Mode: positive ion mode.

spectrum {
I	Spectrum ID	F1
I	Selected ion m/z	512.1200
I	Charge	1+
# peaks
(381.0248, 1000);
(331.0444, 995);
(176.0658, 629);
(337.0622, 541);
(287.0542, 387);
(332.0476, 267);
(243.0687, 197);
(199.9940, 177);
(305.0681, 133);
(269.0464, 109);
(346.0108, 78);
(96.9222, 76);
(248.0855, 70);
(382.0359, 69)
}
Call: Candidate ion formulas, none certain: C20H27NNaO11S+, score 0.25. Eluted at 22 s.

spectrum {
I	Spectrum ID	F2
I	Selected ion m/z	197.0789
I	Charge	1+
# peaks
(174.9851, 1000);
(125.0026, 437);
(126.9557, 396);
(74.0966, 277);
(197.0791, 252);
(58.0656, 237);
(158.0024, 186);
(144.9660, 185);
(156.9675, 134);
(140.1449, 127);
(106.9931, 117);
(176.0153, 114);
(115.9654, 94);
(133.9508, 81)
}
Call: Fragments with one fitting formula: 58.0656 C3H8N+. Eluted at 108 s.

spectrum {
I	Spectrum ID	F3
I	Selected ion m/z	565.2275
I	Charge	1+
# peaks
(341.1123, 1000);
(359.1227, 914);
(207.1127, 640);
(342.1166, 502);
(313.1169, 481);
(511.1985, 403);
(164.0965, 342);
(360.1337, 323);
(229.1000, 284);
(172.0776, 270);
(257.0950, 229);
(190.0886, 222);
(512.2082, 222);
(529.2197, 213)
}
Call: No annotation. Eluted at 244 s.

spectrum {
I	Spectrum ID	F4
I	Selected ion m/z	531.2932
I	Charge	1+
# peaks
(277.1401, 1000) "C14H22NaO4+";
(278.1464, 126);
(277.1131, 124);
(91.9259, 74);
(465.3677, 63);
(526.8153, 62);
(125.1684, 62);
(177.0201, 59);
(118.8863, 53);
(89.9891, 53);
(93.8701, 52)
}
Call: Tentative composition C28H44NaO8+. Confidence 0.50. Eluted at 245 s.

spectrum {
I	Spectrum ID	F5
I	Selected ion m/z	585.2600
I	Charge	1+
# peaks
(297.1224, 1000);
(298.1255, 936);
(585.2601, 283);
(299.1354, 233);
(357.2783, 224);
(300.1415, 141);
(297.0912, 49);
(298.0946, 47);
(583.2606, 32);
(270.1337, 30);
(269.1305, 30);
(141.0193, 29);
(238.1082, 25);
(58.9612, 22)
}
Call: Candidate ion formulas, none certain: C24H46N2O10PS+, score 0.09. Eluted at 258 s.

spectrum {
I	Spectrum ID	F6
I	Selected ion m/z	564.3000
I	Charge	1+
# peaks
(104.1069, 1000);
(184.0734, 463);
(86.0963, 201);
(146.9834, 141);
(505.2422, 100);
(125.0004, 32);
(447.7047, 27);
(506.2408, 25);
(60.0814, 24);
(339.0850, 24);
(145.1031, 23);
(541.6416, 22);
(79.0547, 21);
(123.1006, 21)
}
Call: Fragments with one fitting formula: 104.1069 C5H14NO+, 86.0963 C5H12N+. Eluted at 295 s.

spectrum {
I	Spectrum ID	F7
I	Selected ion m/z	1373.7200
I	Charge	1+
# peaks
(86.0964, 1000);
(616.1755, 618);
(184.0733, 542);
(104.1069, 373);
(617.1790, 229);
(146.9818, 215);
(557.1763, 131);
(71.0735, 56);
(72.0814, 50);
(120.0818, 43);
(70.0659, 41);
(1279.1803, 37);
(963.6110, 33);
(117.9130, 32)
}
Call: Fragments with one fitting formula: 104.1069 C5H14NO+, 86.0964 C5H12N+, 72.0814 C4H10N+. Eluted at 298 s.

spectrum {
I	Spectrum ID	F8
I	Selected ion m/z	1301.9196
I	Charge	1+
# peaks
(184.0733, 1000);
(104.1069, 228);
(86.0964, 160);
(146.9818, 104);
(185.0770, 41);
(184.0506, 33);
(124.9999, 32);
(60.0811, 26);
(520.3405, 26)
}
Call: Fragments with one fitting formula: 104.1069 C5H14NO+, 86.0964 C5H12N+. Eluted at 303 s.

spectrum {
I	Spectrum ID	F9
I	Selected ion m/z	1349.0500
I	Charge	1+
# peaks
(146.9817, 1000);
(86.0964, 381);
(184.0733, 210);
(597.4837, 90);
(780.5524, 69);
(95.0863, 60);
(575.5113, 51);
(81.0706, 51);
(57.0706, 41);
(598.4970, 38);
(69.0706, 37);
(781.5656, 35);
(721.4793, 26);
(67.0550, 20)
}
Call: Fragments with one fitting formula: 95.0863 C7H11+, 86.0964 C5H12N+, 81.0706 C6H9+. Eluted at 350 s.

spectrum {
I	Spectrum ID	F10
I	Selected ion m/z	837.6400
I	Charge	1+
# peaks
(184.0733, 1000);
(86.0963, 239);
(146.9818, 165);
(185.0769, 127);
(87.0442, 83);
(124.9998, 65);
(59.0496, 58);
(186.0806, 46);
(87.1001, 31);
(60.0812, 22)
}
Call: Fragments with one fitting formula: 87.0442 C4H7O2+, 86.0963 C5H12N+, 59.0496 C3H7O+. Eluted at 381 s.

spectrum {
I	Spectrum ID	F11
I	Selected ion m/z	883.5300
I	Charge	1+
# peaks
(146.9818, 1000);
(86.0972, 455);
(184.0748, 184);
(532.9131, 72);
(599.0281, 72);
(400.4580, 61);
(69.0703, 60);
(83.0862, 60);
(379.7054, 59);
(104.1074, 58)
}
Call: Fragments with one fitting formula: 104.1074 C5H14NO+, 86.0972 C5H12N+, 83.0862 C6H11+, 69.0703 C5H9+. Eluted at 424 s.

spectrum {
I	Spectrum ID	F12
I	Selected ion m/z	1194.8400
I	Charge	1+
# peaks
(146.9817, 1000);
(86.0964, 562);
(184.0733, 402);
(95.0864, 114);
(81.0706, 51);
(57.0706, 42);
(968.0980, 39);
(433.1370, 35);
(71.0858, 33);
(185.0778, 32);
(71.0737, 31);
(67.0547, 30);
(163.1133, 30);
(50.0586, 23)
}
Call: Fragments with one fitting formula: 95.0864 C7H11+, 86.0964 C5H12N+, 81.0706 C6H9+. Eluted at 433 s.

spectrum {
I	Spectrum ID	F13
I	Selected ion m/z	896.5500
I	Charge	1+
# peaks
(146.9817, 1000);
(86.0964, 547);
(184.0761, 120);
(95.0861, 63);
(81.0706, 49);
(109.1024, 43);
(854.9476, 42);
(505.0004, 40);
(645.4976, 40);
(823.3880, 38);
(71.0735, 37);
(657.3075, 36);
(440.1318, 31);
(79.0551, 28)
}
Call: Fragments with one fitting formula: 95.0861 C7H11+, 86.0964 C5H12N+. Eluted at 438 s.

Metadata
Organism: Homo sapiens
Mass spectrometer: Q Exactive
Preparation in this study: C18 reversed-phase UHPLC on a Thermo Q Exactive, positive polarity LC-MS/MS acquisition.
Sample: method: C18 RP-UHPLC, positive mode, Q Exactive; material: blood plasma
Study: ONR HumanStudy
